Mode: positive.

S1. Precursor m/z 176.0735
58.0652;100 <C3H8N+>
73.0107;57 <C3H5S+>
56.0499;56 <C3H6N+>
84.0804;31 <C5H10N+ (loss of C2H4O2S)>
130.0675;21 <C6H12NS+ (loss of CH2O2)>
102.0554;18 <C4H8NO2+ (loss of C3H6S)>
70.0653;12 <C4H8N+>
90.0362;10 <C3H8NS+ (loss of C4H6O2)>
46.9951;6 <CH3S+>
158.0632;6 <C7H12NOS+ (loss of H2O)>
44.9804;6
89.0416;5 <C4H9S+ (loss of C3H5NO2)>
58.9952;5 <C2H3S+>
134.8900;5
60.0830;4
74.0215;4
55.0543;3
99.0235;3
-> Likely formula C7H13NO2S ([M+H]+, ion C7H14NO2S+). It comes off at 169 s.
Possible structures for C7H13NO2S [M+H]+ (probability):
  2,2-dimethyl-1,3-thiazinane-4-carboxylic acid, CC1(C)NC(C(=O)O)CCS1 0.40
  2-ethyl-1,3-thiazinane-4-carboxylic acid, CCC1NC(C(=O)O)CCS1 0.20
  something else 0.40

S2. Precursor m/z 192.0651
146.0591;100 <C9H8NO+ (loss of CH2O2)>
132.0434;24 <C8H6NO+ (loss of C2H4O2)>
118.0645;21 <C8H8N+ (loss of C2H2O3)>
94.0650;20 <C6H8N+ (loss of C4H2O3)>
104.0488;17 <C7H6N+ (loss of C3H4O3)>
105.0686;12
59.0727;8
99.0047;8
174.0512;7
120.0476;7
122.0580;5
84.9593;5
146.8966;4
133.0676;4
133.0524;4
70.9787;4
128.0467;3
58.9947;3
-> Likely formula C10H9NO3 ([M+H]+, ion C10H10NO3+). It comes off at 175 s.
Possible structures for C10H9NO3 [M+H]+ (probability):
  (2-oxo-2,3-dihydro-1H-indol-3-yl)acetic acid, O=C(O)CC1C(O)=Nc2ccccc21 0.09
  2-oxo-1,2,3,4-tetrahydroquinoline-4-carboxylic acid, O=C(O)C1CC(O)=Nc2ccccc21 0.03
  something else 0.88

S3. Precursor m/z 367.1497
230.0800;100 <C13H12NO3+>
132.0786;46
229.0951;45 <C10H15NO5+•>
247.1053;38
258.1121;37 <C15H16NO3+>
264.9864;30
156.0801;28 <C11H10N+>
188.0732;26
130.0611;26
198.0883;26 <C10H14O4+•>
332.1102;26
189.0698;25 <C15H9+>
276.1230;24 <C15H18NO4+ (loss of C2H5NO3)>
231.0844;23
202.0870;21
203.1007;19
294.0720;18 <C14H14O7+•>
201.1024;18 <C12H13N2O+>
-> Ion formula probably C17H23N2O7+. The call may need more than this one scan. It comes off at 180 s.
Possible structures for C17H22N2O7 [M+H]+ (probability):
  Tryptophan 2-C-mannoside, NC(Cc1c(C2OC(CO)C(O)C(O)C2O)[nH]c2ccccc12)C(=O)O 0.24
  1-beta-D-Glucopyranosyl-L-tryptophan, NC(Cc1cn(C2OC(CO)C(O)C(O)C2O)c2ccccc12)C(=O)O 0.08
  something else 0.68

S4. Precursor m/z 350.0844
174.0518;100 <C8H9NNaO2+>
139.9465;17
207.1232;17
262.0578;15
70.0636;13
86.0965;13 <C5H12N+>
190.0710;13 <C7H12NO5+>
307.0515;13
193.0464;12 <C8H10NaO4+>
215.0286;11
217.0298;11
124.1098;11
111.0722;8
285.8406;7
100.0482;5
293.8007;5
198.0346;5
304.0943;5
-> [M+Na]+ of C14H17NO8; a weak lead is Acetaminophen glucuronide, CC(=O)Nc1ccc(OC2OC(C(=O)O)C(O)C(O)C2O)cc1 or something close to it. Likely class: Organooxygen compounds. It comes off at 181 s.
Possible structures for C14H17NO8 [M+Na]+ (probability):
  Acetaminophen glucuronide, CC(=O)Nc1ccc(OC2OC(C(=O)O)C(O)C(O)C2O)cc1 0.58
  something else 0.42

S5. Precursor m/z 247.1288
72.0812;100 <C4H10N+>
84.0446;52 <C4H6NO+>
118.0863;22 <C5H12NO2+>
184.0962;18 <C9H14NO3+ (loss of CH5NO2)>
130.0498;10 <C5H8NO3+>
156.1015;6 <C8H14NO2+ (loss of C2H5NO3)>
230.1026;5 <C10H16NO5+ (loss of NH3)>
55.0551;5 <C4H7+>
56.0500;3
102.0553;3
41.0394;1
-> [M+H]+ of C10H18N2O5; a weak lead is gamma-glutamylvaline, CC(C)C(NC(=O)CCC(N)C(=O)O)C(=O)O or something close to it. Likely class: Carboxylic acids and derivatives. It comes off at 183 s.
Possible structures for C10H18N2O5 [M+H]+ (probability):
  gamma-glutamylvaline, CC(C)C(NC(=O)CCC(N)C(=O)O)C(=O)O 0.41
  2-amino-5-[[(1S)-1-carboxybutyl]amino]-5-oxopentanoic acid, CCCC(NC(=O)CCC(N)C(=O)O)C(=O)O 0.04
  something else 0.55

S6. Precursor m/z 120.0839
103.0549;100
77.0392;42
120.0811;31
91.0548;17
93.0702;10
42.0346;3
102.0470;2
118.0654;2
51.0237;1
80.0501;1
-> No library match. Formula: undetermined. It comes off at 187 s.

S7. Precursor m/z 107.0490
77.0379;100 <C6H5+ (loss of CH2O)>
79.0538;72 <C6H7+ (loss of CO)>
62.9820;32
80.0501;14
50.9885;10
90.0282;7
44.9793;5
75.0058;5
78.0401;5
51.0230;5 <C4H3+ (loss of C3H4O)>
55.0197;4
55.9342;4
79.0186;3
53.0369;3
80.0114;2
-> Ion formula probably C7H7O+. The call may need more than this one scan. It comes off at 193 s.

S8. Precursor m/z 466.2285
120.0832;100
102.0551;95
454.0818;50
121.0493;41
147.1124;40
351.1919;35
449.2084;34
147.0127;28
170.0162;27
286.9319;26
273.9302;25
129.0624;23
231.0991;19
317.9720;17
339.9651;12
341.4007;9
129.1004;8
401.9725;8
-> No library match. Formula: undetermined. Small ions: 147.1124 C6H15N2O2+, 102.0551 C4H8NO2+. It comes off at 199 s.

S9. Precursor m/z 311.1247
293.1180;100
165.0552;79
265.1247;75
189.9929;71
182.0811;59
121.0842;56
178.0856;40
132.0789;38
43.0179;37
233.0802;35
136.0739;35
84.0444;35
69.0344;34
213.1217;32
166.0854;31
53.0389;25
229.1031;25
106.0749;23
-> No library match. Formula: undetermined. Precursor loses C5H7NO3 to 182.0811. Small ions: 84.0444 C4H6NO+, 53.0389 C4H5+, 43.0179 C2H3O+. It comes off at 204 s.

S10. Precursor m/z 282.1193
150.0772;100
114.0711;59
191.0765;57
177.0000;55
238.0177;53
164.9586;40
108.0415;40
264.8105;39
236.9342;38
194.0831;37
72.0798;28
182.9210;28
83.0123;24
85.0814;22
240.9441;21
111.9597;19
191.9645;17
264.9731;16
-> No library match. Formula: undetermined. Precursor loses C5H8O4 to 150.0772. Small ions: 150.0772 C6H8N5+, 83.0123 C4H3O2+. It comes off at 208 s.

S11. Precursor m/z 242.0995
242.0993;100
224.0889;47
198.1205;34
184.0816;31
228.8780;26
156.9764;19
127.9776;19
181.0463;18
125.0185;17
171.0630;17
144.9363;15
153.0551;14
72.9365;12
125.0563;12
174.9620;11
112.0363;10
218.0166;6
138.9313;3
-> [M+Na]+ of C9H17NO5; a weak lead is pantothenic acid, CC(C)(CO)C(O)C(=O)NCCC(=O)O or something close to it. It comes off at 216 s.

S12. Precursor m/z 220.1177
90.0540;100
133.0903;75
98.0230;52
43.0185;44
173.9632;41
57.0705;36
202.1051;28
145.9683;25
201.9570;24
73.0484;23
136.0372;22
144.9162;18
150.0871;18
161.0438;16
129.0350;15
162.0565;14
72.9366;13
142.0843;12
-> Tentatively pantothenic acid, CC(C)(CO)C(O)C(=O)NCCC(=O)O (C9H17NO5, [M+H]+). It comes off at 217 s.

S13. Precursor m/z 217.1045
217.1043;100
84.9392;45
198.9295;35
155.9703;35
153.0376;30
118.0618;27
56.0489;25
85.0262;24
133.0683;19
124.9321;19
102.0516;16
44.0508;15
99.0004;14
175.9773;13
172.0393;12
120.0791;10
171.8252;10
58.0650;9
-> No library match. Formula: undetermined. Small ions: 58.0650 C3H8N+, 56.0489 C3H6N+. It comes off at 224 s.

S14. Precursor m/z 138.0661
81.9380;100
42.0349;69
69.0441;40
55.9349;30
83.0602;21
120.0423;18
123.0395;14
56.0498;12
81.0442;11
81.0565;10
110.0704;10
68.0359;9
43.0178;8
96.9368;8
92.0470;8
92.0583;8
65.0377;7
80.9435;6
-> Composition C6H8N3O+; not identified further. May be an in-source fragment. It comes off at 226 s.

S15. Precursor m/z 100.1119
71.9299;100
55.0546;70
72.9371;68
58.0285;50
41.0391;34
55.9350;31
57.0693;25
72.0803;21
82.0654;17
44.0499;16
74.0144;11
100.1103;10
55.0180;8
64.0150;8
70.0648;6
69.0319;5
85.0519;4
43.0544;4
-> Likely formula C6H13N ([M+H]+, ion C6H14N+). Much of the strong signal is not assigned to this ion. It comes off at 228 s.

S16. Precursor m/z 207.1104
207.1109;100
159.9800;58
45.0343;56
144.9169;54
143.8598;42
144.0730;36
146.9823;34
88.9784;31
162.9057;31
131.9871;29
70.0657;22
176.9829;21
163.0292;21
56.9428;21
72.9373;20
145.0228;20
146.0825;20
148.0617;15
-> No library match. Formula: undetermined. Small ions: 148.0617 C6H6N5+, 70.0657 C4H8N+. It comes off at 237 s.

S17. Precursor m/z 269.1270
182.0571;100 <C10H9NNaO+ (loss of C4H9NO)>
210.0523;40 <C11H9NNaO2+ (loss of C3H9N)>
138.9584;12
207.0449;10
251.0339;8
60.0808;7 <C3H10N+>
140.9771;6
136.0459;6
122.9627;6
250.9841;5
142.9866;5
71.0604;4 <C3H7N2+>
269.1239;4 <C14H18N2NaO2+ precursor>
67.0317;4
211.1124;4
110.0698;4
151.0301;4
223.0082;4
-> Ion formula probably C14H18N2NaO2+. Another ion of the same compound would help confirm this. It comes off at 246 s.

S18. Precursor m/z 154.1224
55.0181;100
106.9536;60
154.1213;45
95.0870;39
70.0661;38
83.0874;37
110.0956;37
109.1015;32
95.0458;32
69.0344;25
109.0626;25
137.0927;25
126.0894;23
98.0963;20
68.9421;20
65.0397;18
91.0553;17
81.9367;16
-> Tentatively gabapentin, NCC1(CC(=O)O)CCCCC1 (C9H17NO2, [M+H-H2O]+). It comes off at 251 s.

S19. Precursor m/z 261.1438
86.0961;100 <C5H12N+>
84.0442;78 <C4H6NO+>
198.1112;25 <C10H16NO3+ (loss of CH5NO2)>
132.1015;24 <C6H14NO2+>
130.0496;21 <C5H8NO3+>
244.1171;9 <C11H18NO5+ (loss of NH3)>
69.0696;5 <C5H9+>
142.0499;3
44.0500;3
102.0546;3
73.0659;3
182.8657;2
114.0541;2
188.9313;2
87.0989;2
109.9441;2
88.0746;2
152.1061;2
-> [M+H]+ of C11H20N2O5; a weak lead is 2-[[(4S)-4-amino-4-carboxybutanoyl]amino]hexanoic acid, CCCCC(NC(=O)CCC(N)C(=O)O)C(=O)O or something close to it. It comes off at 253 s.
Possible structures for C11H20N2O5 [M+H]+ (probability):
  gamma-Glutamylleucine, CC(C)CC(NC(=O)CCC(N)C(=O)O)C(=O)O 0.30
  gamma-Glu-Ile, CCC(C)C(NC(=O)CCC(N)C(=O)O)C(=O)O 0.15
  2-[[(4S)-4-amino-4-carboxybutanoyl]amino]hexanoic acid, CCCCC(NC(=O)CCC(N)C(=O)O)C(=O)O 0.08
  something else 0.47

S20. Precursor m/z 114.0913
114.0906;100 <C6H12NO+ precursor>
72.9369;81
70.0648;73 <C4H8N+ (loss of C2H4O)>
58.0290;58 <C2H4NO+ (loss of C4H8)>
55.0542;19 <C4H7+ (loss of C2H5NO)>
44.0498;12 <C2H6N+ (loss of C4H6O)>
72.0807;12 <C4H10N+ (loss of C2H2O)>
58.0646;10 <C3H8N+ (loss of C3H4O)>
86.0594;9 <C4H8NO+ (loss of C2H4)>
67.9344;8
43.0544;6 <C3H7+ (loss of C3H5NO)>
42.0340;5 <C2H4N+ (loss of C4H8O)>
59.0485;5 <C3H7O+ (loss of C3H5N)>
57.0327;4 <C3H5O+ (loss of C3H7N)>
84.0806;4 <C5H10N+ (loss of CH2O)>
55.9344;4
57.9342;4
72.9851;4
-> Likely formula C6H11NO ([M+H]+, ion C6H12NO+). It comes off at 254 s.

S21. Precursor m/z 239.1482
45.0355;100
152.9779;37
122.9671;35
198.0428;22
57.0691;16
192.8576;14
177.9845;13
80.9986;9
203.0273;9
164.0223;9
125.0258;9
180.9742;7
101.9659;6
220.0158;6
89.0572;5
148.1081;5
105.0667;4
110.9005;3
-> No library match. Formula: undetermined. Small ions: 148.1081 C5H14N3O2+, 57.0691 C4H9+. It comes off at 259 s.

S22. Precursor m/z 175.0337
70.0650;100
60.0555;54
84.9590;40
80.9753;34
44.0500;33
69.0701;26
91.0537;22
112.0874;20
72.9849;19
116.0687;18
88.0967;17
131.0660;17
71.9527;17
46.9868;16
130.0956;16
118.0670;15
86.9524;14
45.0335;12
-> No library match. Formula: undetermined. Small ions: 45.0335 C2H5O+, 44.0500 C2H6N+. It comes off at 261 s.

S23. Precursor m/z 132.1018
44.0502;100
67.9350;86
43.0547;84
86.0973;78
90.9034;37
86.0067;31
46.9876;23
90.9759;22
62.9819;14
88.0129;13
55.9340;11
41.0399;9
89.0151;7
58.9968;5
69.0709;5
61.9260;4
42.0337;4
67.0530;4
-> Composition C6H14NO2+; not identified further. Another ion of the same compound would help confirm this. It comes off at 262 s.

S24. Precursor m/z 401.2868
401.2864;100 <C18H37N6O4+ precursor>
175.1191;65 <C6H15N4O2+>
271.1762;20 <C12H23N4O3+>
158.0914;20 <C6H12N3O2+>
86.0957;12 <C5H12N+>
115.0491;10
149.0514;10
115.0873;10 <C5H11N2O+>
256.9082;10
199.0415;9
268.1293;8
175.0317;8
241.8680;8
109.1002;8 <C8H13+>
262.7861;7
157.1082;7 <C6H13N4O+>
156.1133;7 <C7H14N3O+>
84.0798;6 <C5H10N+>
-> Likely IIR, CCC(C)C(N)C(=O)NC(C(=O)NC(CCCN=C(N)N)C(=O)O)C(C)CC or a close isomer (C18H36N6O4, [M+H]+). It comes off at 266 s.
Possible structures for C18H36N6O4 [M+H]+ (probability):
  IIR, CCC(C)C(N)C(=O)NC(C(=O)NC(CCCN=C(N)N)C(=O)O)C(C)CC 0.24
  leucylisoleucylarginine, CCC(C)C(NC(=O)C(N)CC(C)C)C(=O)NC(CCCN=C(N)N)C(=O)O 0.15
  leucylleucylarginine, CC(C)CC(N)C(=O)NC(CC(C)C)C(=O)NC(CCCN=C(N)N)C(=O)O 0.09
  isoleucylleucylarginine, CCC(C)C(N)C(=O)NC(CC(C)C)C(=O)NC(CCCN=C(N)N)C(=O)O 0.04
  something else 0.48

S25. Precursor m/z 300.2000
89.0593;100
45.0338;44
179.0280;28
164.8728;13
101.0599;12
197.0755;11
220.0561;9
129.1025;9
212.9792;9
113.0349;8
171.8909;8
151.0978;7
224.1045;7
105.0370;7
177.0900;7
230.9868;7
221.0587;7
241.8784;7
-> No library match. Formula: undetermined. Small ions: 129.1025 C6H13N2O+, 101.0599 C5H9O2+, 89.0593 C4H9O2+, 45.0338 C2H5O+. It comes off at 286 s.

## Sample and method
Source: Homo sapiens
MS platform: 6545 Q-TOF LC/MS
Sample metadata: dose: 5 uL injection; method: reversed-phase LC
Study: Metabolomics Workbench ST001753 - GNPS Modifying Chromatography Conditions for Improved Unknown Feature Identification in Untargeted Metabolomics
